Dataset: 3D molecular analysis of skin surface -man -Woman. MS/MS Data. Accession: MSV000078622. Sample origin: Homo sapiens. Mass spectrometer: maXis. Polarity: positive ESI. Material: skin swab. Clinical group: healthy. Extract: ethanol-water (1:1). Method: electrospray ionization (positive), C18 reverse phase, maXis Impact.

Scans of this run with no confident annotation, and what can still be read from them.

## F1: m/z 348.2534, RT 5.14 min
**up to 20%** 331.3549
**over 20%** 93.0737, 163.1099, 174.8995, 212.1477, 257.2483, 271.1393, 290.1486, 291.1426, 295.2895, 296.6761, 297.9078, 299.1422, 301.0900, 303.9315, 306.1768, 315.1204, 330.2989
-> Ion formula probably C19H35NNaO3+. Another ion of the same compound would help confirm this. Some main peaks are unassigned, so the spectrum may be mixed.

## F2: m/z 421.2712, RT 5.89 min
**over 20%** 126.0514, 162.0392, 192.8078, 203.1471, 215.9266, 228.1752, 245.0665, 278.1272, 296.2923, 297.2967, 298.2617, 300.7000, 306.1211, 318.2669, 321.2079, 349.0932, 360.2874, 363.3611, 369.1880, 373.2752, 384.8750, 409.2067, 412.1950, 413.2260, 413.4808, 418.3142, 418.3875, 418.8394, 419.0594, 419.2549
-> Ion formula probably C23H42KO4+. Another ion of the same compound would help confirm this.

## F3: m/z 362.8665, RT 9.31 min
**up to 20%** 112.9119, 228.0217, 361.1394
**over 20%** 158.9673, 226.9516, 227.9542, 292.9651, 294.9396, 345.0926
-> Reads as inorganic or metal-containing ion.

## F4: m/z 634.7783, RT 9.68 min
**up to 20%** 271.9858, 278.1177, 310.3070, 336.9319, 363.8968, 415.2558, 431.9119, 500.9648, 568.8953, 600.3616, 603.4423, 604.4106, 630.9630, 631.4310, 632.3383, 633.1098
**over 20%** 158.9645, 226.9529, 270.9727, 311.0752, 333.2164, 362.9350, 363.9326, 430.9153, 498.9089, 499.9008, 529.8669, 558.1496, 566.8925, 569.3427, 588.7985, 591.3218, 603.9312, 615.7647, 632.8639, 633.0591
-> Reads as inorganic or metal-containing ion.

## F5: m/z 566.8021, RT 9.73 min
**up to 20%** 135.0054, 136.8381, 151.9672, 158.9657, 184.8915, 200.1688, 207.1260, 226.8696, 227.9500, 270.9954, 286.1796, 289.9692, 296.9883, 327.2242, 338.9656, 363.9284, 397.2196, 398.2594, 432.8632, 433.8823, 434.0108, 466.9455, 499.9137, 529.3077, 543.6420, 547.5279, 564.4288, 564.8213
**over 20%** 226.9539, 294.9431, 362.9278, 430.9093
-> Reads as inorganic or metal-containing ion.

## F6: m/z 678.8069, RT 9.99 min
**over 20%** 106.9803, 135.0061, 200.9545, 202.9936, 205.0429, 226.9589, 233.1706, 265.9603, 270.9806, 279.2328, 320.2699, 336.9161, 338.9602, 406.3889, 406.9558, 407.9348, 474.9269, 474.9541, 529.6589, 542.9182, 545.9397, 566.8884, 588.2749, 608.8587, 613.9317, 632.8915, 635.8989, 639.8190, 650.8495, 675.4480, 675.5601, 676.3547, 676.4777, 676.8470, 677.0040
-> Reads as inorganic or metal-containing ion.

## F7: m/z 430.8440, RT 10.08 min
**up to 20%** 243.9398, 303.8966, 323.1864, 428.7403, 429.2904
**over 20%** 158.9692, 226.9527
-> Reads as inorganic or metal-containing ion.

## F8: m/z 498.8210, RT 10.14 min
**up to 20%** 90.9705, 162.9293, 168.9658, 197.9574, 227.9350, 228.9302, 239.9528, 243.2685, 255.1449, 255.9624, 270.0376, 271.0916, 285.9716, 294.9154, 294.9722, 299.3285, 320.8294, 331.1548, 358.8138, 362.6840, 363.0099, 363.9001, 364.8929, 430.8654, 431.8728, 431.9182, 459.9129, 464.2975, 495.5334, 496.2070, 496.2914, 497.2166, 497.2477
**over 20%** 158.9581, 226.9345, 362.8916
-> Reads as inorganic or metal-containing ion.
